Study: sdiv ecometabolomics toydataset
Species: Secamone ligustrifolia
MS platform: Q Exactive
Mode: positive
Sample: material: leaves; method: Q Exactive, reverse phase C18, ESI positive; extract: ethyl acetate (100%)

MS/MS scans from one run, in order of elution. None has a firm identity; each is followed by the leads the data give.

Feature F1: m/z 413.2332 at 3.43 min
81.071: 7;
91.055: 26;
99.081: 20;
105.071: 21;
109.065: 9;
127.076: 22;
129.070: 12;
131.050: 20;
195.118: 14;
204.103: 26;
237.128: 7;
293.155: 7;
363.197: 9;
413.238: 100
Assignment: Fragments with one fitting formula: 129.070 C10H9+, 127.076 C7H11O2+, 109.065 C7H9O+, 105.071 C8H9+, 99.081 C6H11O+, 91.055 C7H7+, 81.071 C6H9+.

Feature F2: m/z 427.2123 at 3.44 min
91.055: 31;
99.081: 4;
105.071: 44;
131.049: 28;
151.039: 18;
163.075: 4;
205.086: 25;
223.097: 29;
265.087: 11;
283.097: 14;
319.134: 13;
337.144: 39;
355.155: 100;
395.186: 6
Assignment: C25H31O6+; most likely C25H30O6 as [M+H]+. No structure assigned. Estimated probability 0.70.
Peak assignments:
91.055 C7H7+
99.081 C6H11O+
105.071 C8H9+
131.049 C9H7O+
151.039 C8H7O3+
205.086 C12H13O3+
223.097 C12H15O4+
265.087 C17H13O3+
283.097 C17H15O4+
337.144 C21H21O4+
355.155 C21H23O5+
395.186 C24H27O5+

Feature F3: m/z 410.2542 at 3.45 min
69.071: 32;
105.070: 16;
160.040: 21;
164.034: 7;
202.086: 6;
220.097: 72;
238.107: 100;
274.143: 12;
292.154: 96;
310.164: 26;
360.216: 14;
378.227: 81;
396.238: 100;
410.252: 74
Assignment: Fragments with one fitting formula: 105.070 C8H9+, 69.071 C5H9+.

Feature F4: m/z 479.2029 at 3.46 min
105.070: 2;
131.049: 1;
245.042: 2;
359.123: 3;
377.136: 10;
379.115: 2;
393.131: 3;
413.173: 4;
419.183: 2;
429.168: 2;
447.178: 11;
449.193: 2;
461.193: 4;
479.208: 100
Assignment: Ion formula probably C26H32NaO7+. Another ion of the same compound would help confirm this. Estimated probability 0.75.
Peak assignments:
105.070 C8H9+
131.049 C9H7O+
377.136 C21H22NaO5+
393.131 C21H22NaO6+
447.178 C25H28NaO6+
449.193 C25H30NaO6+
479.208 C26H32NaO7+ (precursor)

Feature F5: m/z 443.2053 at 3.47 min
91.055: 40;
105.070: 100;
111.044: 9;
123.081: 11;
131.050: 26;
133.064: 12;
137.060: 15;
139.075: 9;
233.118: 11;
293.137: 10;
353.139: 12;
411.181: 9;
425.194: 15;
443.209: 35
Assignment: Fragments with one fitting formula: 111.044 C6H7O2+, 105.070 C8H9+, 91.055 C7H7+. Candidate ion formulas, none certain: C23H32NaO7+ (92% of fragment height).

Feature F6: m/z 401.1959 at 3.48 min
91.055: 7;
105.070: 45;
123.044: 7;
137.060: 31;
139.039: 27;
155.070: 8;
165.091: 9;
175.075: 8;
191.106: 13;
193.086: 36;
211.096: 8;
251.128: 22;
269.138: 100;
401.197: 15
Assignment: Ion formula probably C23H29O6+. Estimated probability 0.82.
Peak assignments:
91.055 C7H7+
105.070 C8H9+
123.044 C7H7O2+
137.060 C8H9O2+
139.039 C7H7O3+
155.070 C8H11O3+
165.091 C10H13O2+
175.075 C11H11O2+
193.086 C11H13O3+
211.096 C11H15O4+
269.138 C14H21O5+
401.197 C23H29O6+ (precursor)

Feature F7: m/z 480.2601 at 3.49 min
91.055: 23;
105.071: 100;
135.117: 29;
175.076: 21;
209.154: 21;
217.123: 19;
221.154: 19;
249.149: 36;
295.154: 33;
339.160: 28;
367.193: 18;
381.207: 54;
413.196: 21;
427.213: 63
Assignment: Candidate ion formulas, none certain: C25H38NO8+ (87% of fragment height). If C25H38NO8+: peaks explained: 427.213 C25H31O6+, 413.196 C24H29O6+, 381.207 C24H29O4+, 367.193 C23H27O4+, 295.154 C16H23O5+, 249.149 C15H21O3+, 221.154 C14H21O2+, 217.123 C14H17O2+, 209.154 C13H21O2+, 175.076 C11H11O2+, 135.117 C10H15+, 105.071 C8H9+, 91.055 C7H7+.

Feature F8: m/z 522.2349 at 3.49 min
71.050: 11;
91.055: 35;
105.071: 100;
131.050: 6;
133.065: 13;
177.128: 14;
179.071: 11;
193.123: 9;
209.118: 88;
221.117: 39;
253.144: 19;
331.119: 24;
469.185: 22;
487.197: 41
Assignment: Fragments with one fitting formula: 105.071 C8H9+, 91.055 C7H7+. Candidate ion formulas, none certain: C26H36NO10+ (91% of fragment height).

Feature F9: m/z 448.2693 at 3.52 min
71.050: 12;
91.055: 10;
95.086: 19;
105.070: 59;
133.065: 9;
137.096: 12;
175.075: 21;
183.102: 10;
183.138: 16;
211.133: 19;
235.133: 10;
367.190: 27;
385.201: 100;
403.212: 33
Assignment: Ion formula probably C25H38NO6+. Estimated probability 0.79.
Peak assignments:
71.050 C4H7O+
91.055 C7H7+
95.086 C7H11+
105.070 C8H9+
133.065 C9H9O+
137.096 C9H13O+
175.075 C11H11O2+
183.102 C10H15O3+
183.138 C11H19O2+
211.133 C12H19O3+
385.201 C23H29O5+
403.212 C23H31O6+

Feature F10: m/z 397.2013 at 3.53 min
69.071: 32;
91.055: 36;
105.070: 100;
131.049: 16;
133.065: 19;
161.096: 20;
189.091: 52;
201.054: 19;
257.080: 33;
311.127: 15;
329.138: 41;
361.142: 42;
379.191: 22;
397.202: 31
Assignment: Composition C24H29O5+; not identified further. Another ion of the same compound would help confirm this.

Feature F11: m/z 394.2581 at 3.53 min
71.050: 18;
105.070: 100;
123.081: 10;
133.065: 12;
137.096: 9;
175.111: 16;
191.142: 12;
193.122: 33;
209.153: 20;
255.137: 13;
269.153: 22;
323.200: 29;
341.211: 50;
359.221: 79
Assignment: Ion formula probably C22H36NO5+. This spectrum alone may not be enough to confirm it.

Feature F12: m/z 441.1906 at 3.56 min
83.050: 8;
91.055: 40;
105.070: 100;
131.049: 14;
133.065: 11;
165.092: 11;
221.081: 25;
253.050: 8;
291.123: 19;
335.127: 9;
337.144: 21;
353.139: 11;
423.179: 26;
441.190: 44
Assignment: C25H29O7+; most likely C25H28O7 as [M+H]+. No structure assigned. Estimated probability 0.84.
Peak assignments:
83.050 C5H7O+
91.055 C7H7+
105.070 C8H9+
131.049 C9H7O+
133.065 C9H9O+
165.092 C10H13O2+
253.050 C15H9O4+
291.123 C16H19O5+
337.144 C21H21O4+
353.139 C21H21O5+
441.190 C25H29O7+ (precursor)

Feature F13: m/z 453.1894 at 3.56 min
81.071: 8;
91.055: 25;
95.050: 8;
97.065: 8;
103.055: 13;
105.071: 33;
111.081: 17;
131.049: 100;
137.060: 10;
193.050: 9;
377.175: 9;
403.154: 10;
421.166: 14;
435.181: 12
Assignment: Ion formula probably C26H29O7+. Another ion of the same compound would help confirm this. Estimated probability 0.79.
Peak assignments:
81.071 C6H9+
91.055 C7H7+
95.050 C6H7O+
97.065 C6H9O+
103.055 C8H7+
105.071 C8H9+
111.081 C7H11O+
131.049 C9H7O+
137.060 C8H9O2+
193.050 C10H9O4+
377.175 C24H25O4+
403.154 C25H23O5+
421.166 C25H25O6+
435.181 C26H27O6+

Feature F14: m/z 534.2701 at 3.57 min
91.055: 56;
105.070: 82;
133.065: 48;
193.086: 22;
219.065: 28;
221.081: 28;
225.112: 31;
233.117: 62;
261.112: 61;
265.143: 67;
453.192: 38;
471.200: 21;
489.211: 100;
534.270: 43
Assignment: Ion formula probably C28H40NO9+. Estimated probability 0.55.
Peak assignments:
91.055 C7H7+
105.070 C8H9+
133.065 C9H9O+
193.086 C11H13O3+
219.065 C12H11O4+
221.081 C12H13O4+
233.117 C14H17O3+
453.192 C26H29O7+
534.270 C28H40NO9+ (precursor)

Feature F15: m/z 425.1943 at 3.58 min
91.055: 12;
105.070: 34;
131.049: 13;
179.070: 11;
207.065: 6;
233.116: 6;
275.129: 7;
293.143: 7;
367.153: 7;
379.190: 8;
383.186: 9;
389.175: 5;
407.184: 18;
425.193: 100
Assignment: Losses from the precursor: H2O to 407.184, 2 H2O to 389.175, C2H2O to 383.186, CH2O2 to 379.190. Fragments with one fitting formula: 105.070 C8H9+, 91.055 C7H7+.

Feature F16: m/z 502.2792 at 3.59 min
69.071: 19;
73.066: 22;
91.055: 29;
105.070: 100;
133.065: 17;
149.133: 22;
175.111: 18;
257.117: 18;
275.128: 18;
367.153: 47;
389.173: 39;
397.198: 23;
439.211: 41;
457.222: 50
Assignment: Losses from the precursor: C2H7N to 457.222. Fragments with one fitting formula: 149.133 C11H17+, 105.070 C8H9+, 91.055 C7H7+, 73.066 C4H9O+, 69.071 C5H9+.

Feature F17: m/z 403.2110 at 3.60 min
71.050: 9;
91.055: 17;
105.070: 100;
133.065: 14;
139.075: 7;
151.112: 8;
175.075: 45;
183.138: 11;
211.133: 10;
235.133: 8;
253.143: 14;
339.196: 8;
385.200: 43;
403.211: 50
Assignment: C23H31O6+; most likely C23H30O6 as [M+H]+. No structure assigned. Estimated probability 0.72.
Peak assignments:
71.050 C4H7O+
91.055 C7H7+
105.070 C8H9+
133.065 C9H9O+
139.075 C8H11O2+
151.112 C10H15O+
175.075 C11H11O2+
183.138 C11H19O2+
339.196 C22H27O3+
403.211 C23H31O6+ (precursor)

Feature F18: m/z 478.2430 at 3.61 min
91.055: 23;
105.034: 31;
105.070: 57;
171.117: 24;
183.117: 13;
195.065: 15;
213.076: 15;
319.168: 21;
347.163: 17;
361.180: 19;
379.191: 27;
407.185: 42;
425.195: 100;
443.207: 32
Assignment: Ion formula probably C25H36NO8+. Estimated probability 0.70.
Peak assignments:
91.055 C7H7+
105.034 C7H5O+
105.070 C8H9+
171.117 C13H15+
183.117 C14H15+
213.076 C10H13O5+
379.191 C24H27O4+
443.207 C25H31O7+

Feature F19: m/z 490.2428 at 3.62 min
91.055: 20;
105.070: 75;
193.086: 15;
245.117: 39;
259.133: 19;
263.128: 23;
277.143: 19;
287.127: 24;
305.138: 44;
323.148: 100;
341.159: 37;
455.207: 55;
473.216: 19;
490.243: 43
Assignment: C26H36NO8+; most likely C26H32O8 as [M+NH4]+. No structure assigned. Estimated probability 0.94.
Peak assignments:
91.055 C7H7+
105.070 C8H9+
193.086 C11H13O3+
245.117 C15H17O3+
263.128 C15H19O4+
277.143 C16H21O4+
455.207 C26H31O7+
490.243 C26H36NO8+ (precursor)

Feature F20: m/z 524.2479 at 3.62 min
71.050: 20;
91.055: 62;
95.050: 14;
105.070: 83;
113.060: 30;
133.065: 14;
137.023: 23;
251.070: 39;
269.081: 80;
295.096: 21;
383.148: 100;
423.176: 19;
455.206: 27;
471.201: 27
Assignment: Ion formula probably C26H38NO10+. Another ion of the same compound would help confirm this.

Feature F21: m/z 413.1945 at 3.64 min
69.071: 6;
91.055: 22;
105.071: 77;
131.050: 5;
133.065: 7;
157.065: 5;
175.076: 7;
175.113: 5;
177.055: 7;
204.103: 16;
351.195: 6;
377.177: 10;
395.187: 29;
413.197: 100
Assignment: Ion formula probably C24H29O6+. May be an in-source fragment. Estimated probability 0.87.
Peak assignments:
69.071 C5H9+
91.055 C7H7+
105.071 C8H9+
131.050 C9H7O+
133.065 C9H9O+
157.065 C11H9O+
175.076 C11H11O2+
175.113 C12H15O+
177.055 C10H9O3+
377.177 C24H25O4+
395.187 C24H27O5+
413.197 C24H29O6+ (precursor)

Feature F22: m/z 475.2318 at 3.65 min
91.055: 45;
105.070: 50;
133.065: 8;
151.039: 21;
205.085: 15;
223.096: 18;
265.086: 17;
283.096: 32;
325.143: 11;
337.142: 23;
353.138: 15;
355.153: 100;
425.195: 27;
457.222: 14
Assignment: Ion formula probably C26H35O8+. Another ion of the same compound would help confirm this.

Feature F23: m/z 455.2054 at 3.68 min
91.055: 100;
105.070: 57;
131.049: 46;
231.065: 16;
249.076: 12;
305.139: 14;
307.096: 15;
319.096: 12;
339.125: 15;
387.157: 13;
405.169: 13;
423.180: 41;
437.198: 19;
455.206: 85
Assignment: Composition C26H31O7+; not identified further. This scan alone may not settle the call. Estimated probability 0.95.
Peak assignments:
91.055 C7H7+
105.070 C8H9+
131.049 C9H7O+
231.065 C13H11O4+
305.139 C17H21O5+
339.125 C20H19O5+
437.198 C26H29O6+
455.206 C26H31O7+ (precursor)

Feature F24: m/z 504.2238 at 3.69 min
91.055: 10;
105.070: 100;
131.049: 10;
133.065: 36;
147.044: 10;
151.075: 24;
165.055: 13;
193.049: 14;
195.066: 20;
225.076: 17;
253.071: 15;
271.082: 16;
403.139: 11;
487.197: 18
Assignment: Candidate ion formulas, none certain: C26H34NO9+ (91% of fragment height). Top candidate: [M+NH4]+ of C26H30O9. If C26H34NO9+: main product ions: 487.197 C26H31O9+, 403.139 C21H23O8+, 271.082 C12H15O7+, 253.071 C12H13O6+, 225.076 C11H13O5+, 195.066 C10H11O4+, 193.049 C10H9O4+, 165.055 C9H9O3+, 151.075 C9H11O2+, 147.044 C9H7O2+, 133.065 C9H9O+, 131.049 C9H7O+, 105.070 C8H9+, 91.055 C7H7+.

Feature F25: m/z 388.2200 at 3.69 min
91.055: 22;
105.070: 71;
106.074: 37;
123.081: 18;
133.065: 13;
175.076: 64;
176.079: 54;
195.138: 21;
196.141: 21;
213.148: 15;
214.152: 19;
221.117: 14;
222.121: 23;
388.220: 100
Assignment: C23H31O5+; most likely C23H30O5 as [M+H]+. No structure assigned. The selected precursor is its M+1 isotope peak. Estimated probability 0.70.

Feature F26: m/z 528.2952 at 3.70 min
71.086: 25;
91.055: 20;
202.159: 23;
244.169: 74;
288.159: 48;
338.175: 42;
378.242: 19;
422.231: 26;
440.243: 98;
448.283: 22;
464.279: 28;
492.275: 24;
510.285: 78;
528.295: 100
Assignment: Composition C30H42NO7+; not identified further. Estimated probability 0.99.
Peak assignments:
71.086 C5H11+
91.055 C7H7+
202.159 C14H20N+
338.175 C18H26O6+•
378.242 C22H34O5+•
422.231 C23H34O7+•
448.283 C26H40O6+•
464.279 C26H40O7+•
492.275 C30H38NO5+
528.295 C30H42NO7+ (precursor)

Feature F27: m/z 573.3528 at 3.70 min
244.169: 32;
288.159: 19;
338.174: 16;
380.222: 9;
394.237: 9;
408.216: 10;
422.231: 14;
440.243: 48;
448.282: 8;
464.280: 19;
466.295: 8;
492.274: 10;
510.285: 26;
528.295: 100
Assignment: Unknown.

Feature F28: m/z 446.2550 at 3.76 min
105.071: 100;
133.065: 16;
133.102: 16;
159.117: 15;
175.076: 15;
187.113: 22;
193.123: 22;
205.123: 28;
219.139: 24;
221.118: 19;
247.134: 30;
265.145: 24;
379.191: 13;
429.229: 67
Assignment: Candidate ion formulas, none certain: C25H36NO6+ (96% of fragment height). Top candidate: [M+NH4]+ of C25H32O6. If C25H36NO6+: main product ions: 429.229 C25H33O6+, 379.191 C24H27O4+, 265.145 C15H21O4+, 247.134 C15H19O3+, 221.118 C13H17O3+, 219.139 C14H19O2+, 205.123 C13H17O2+, 193.123 C12H17O2+, 187.113 C13H15O+, 175.076 C11H11O2+, 159.117 C12H15+, 133.102 C10H13+, 133.065 C9H9O+, 105.071 C8H9+.

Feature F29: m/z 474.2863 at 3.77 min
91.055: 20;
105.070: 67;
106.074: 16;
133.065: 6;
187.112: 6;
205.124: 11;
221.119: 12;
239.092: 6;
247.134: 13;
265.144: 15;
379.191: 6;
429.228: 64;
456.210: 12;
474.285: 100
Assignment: Fragments with one fitting formula: 105.070 C8H9+, 91.055 C7H7+. Candidate ion formulas, none certain: C27H40NO6+ (83% of fragment height).
